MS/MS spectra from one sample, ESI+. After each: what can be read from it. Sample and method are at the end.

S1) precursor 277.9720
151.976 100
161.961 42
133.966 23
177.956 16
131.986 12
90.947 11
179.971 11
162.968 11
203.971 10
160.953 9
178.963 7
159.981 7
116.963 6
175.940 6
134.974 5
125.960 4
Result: Reads as inorganic or metal-containing ion. RT 158 s.

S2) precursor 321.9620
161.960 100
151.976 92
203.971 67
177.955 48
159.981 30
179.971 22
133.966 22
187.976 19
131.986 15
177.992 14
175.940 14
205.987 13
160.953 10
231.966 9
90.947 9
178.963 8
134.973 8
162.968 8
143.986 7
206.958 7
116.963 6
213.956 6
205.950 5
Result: Reads as inorganic or metal-containing ion. RT 159 s.

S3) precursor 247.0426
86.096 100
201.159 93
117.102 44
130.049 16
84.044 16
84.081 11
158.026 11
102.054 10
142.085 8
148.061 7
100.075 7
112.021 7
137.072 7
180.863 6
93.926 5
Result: Fragments with one fitting formula: 84.044 C4H6NO+. Often a marker: 84.044 (glutamate or glutamine fragment); isomers are possible. No confident formula. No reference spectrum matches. RT 159 s.

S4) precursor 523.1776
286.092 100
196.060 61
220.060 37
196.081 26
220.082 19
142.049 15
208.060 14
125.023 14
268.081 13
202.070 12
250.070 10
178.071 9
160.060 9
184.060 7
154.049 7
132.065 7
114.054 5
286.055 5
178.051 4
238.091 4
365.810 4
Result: Ion formula probably C20H31N2O14+. RT 160 s.
Fragment ions: 114.054 C5H8NO2+ | 125.023 C6H5O3+ | 132.065 C5H10NO3+ | 142.049 C6H8NO3+ | 154.049 C7H8NO3+ | 160.060 C6H10NO4+ | 178.071 C6H12NO5+ | 184.060 C8H10NO4+ | 196.060 C9H10NO4+ | 196.081 C6H14NO6+ | 202.070 C8H12NO5+ | 208.060 C10H10NO4+ | 220.060 C11H10NO4+ | 238.091 C8H16NO7+ | 250.070 C12H12NO5+ | 268.081 C12H14NO6+ | 286.055 C11H12NO8+ | 286.092 C12H16NO7+

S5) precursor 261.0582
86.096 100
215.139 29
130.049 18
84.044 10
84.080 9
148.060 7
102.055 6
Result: Fragments with one fitting formula: 130.049 C5H8NO3+, 102.055 C4H8NO2+, 84.044 C4H6NO+. No confident formula. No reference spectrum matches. RT 160 s.

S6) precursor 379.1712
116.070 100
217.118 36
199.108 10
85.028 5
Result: Likely formula C15H26N2O9 ([M+H]+, ion C15H27N2O9+). RT 160 s.
Fragment ions: 85.028 C4H5O2+ | 116.070 C5H10NO2+ | 199.108 C9H15N2O3+ | 217.118 C9H17N2O4+

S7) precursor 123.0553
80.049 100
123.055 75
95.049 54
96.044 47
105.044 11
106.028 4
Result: Likely Nicotinamide, NC(=O)c1cccnc1 (C6H6N2O, [M+H]+). Class: Pyridines and derivatives. RT 161 s.
Structure candidates for C6H6N2O [M+H]+, most likely first: Nicotinamide, NC(=O)c1cccnc1: 0.80 | Isonicotinamide, NC(=O)c1ccncc1: 0.05 | N-(azepin-2-ylidene)hydroxylamine, ON=c1cccccn1: 0.04 | not listed: 0.11
Fragment ions: 80.049 C5H6N+ (HNCO lost) | 96.044 C5H6NO+ (HCN lost) | 105.044 C6H5N2+ (H2O lost) | 106.028 C6H4NO+ (NH3 lost) | 123.055 precursor

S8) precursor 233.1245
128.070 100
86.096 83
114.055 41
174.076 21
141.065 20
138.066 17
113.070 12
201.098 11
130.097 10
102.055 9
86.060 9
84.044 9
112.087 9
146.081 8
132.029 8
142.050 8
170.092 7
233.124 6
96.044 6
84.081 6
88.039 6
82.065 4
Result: Likely formula C8H16N4O4 ([M+H]+, ion C8H17N4O4+). Class: Carboxylic acids and derivatives. RT 161 s.
Fragment ions: 82.065 C5H8N+ | 84.044 C4H6NO+ | 84.081 C5H10N+ | 86.060 C4H8NO+ | 86.096 C5H12N+ | 88.039 C3H6NO2+ | 96.044 C5H6NO+ | 102.055 C4H8NO2+ | 112.087 C5H10N3+ | 113.070 C5H9N2O+ | 114.055 C5H8NO2+ | 128.070 C6H10NO2+ | 130.097 C5H12N3O+ | 132.029 C4H6NO4+ | 138.066 C6H8N3O+ (C2H9NO3 lost) | 141.065 C6H9N2O2+ (C2H8N2O2 lost) | 142.050 C6H8NO3+ (C2H9N3O lost) | 146.081 C6H12NO3+ (C2H5N3O lost) | 170.092 C7H12N3O2+ (CH5NO2 lost) | 174.076 C7H12NO4+ (CH5N3 lost) | 201.098 C7H13N4O3+ (CH4O lost) | 233.124 precursor

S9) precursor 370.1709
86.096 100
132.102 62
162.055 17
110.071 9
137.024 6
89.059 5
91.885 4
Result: Fragments with one fitting formula: 132.102 C6H14NO2+, 110.071 C5H8N3+, 86.096 C5H12N+. Often a marker: 86.096 (leucine or isoleucine immonium); isomers are possible. No confident formula. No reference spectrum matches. RT 162 s.

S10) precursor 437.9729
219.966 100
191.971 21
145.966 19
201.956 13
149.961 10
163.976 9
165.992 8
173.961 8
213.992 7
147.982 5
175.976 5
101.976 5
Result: Reads as inorganic or metal-containing ion. RT 162 s.

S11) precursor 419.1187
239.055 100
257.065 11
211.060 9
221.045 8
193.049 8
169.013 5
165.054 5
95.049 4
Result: Likely formula C17H22O12 ([M+H]+, ion C17H23O12+). RT 164 s.
Structure candidates for C17H22O12 [M+H]+, most likely first: COC(=O)C1=COC(OC2OC(CO)C(O)C(O)C2O)C2C(C)=C(O)C(=O)C12O: 0.11 | not listed: 0.89
Fragment ions: 95.049 C6H7O+ | 165.054 C9H9O3+ | 169.013 C7H5O5+ | 193.049 C10H9O4+ | 211.060 C10H11O5+ | 221.045 C11H9O5+ | 239.055 C11H11O6+ | 257.065 C11H13O7+

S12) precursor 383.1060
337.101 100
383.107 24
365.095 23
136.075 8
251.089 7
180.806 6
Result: Precursor loses H2O to 365.095. Fragments with one fitting formula: 136.075 C8H10NO+. Candidate ion formulas, none certain: C19H17FN4O2P+ (77% of fragment height). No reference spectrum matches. RT 166 s.

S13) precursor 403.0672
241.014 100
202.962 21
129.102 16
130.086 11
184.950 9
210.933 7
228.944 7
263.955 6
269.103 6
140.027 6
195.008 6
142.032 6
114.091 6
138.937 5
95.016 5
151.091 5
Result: Precursor loses C6H10O5 to 241.014. Fragments with one fitting formula: 130.086 C6H12NO2+, 129.102 C6H13N2O+, 114.091 C6H12NO+. No confident formula. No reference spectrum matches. RT 166 s.

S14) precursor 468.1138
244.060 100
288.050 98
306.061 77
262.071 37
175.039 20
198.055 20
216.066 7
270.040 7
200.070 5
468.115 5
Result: Ion formula probably C20H22NO12+. RT 166 s.
Fragment ions: 175.039 C10H7O3+ | 198.055 C12H8NO2+ | 200.070 C12H10NO2+ | 216.066 C12H10NO3+ | 244.060 C13H10NO4+ | 262.071 C13H12NO5+ | 270.040 C14H8NO5+ | 288.050 C14H10NO6+ | 306.061 C14H12NO7+ | 468.115 precursor

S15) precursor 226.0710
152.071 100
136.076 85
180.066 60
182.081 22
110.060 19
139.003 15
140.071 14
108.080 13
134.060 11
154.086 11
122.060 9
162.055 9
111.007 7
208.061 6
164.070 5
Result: Likely formula C10H11NO5 ([M+H]+, ion C10H12NO5+). RT 168 s.
Fragment ions: 108.080 C7H10N+ | 110.060 C6H8NO+ | 111.007 C5H3O3+ | 122.060 C7H8NO+ | 134.060 C8H8NO+ (C2H4O4 lost) | 136.076 C8H10NO+ (C2H2O4 lost) | 140.071 C7H10NO2+ (C3H2O3 lost) | 152.071 C8H10NO2+ (C2H2O3 lost) | 154.086 C8H12NO2+ (C2O3 lost) | 162.055 C9H8NO2+ (CH2O2 + H2O lost) | 164.070 C9H10NO2+ (CH2O3 lost) | 180.066 C9H10NO3+ (CH2O2 lost) | 182.081 C9H12NO3+ (CO2 lost)

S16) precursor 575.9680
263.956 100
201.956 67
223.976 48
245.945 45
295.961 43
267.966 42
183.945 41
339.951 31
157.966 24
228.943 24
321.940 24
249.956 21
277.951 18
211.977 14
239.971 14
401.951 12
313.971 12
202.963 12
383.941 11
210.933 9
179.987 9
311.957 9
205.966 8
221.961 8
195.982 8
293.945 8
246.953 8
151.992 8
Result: Reads as inorganic or metal-containing ion. RT 169 s.

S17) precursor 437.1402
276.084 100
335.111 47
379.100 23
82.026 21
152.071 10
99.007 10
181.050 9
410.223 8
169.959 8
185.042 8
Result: Likely formula C16H24N2O12 ([M+H]+, ion C16H25N2O12+). Class: Carboxylic acids and derivatives. This scan alone may not settle the call. RT 169 s.
Structure candidates for C16H24N2O12 [M+H]+, most likely first: Rhizoferrin, O=C(O)CC(O)(CC(=O)NCCCCNC(=O)CC(O)(CC(=O)O)C(=O)O)C(=O)O: 0.47 | O=C(CC(O)C(C(=O)O)C(=O)O)NCCCCNC(=O)CC(O)C(C(=O)O)C(=O)O: 0.09 | not listed: 0.44
Fragment ions: 99.007 C4H3O3+ | 152.071 C8H10NO2+ | 276.084 C11H16O8+•

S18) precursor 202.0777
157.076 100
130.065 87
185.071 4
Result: No confident formula. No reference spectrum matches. RT 171 s.

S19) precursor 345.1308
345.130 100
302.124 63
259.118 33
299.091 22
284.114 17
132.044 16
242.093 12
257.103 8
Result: Reads as calcium adduct ion (CaC11H26N2O6Na+). RT 175 s.

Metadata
Organism or sample type: Sorghum bicolor
MS platform: Orbitrap Fusion
Study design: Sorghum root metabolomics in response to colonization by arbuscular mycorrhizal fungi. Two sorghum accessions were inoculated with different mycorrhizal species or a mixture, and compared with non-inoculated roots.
Strain: accession PI29
Material: root
Method: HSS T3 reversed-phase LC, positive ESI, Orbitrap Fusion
Study: Sorghum Root Metabolomics
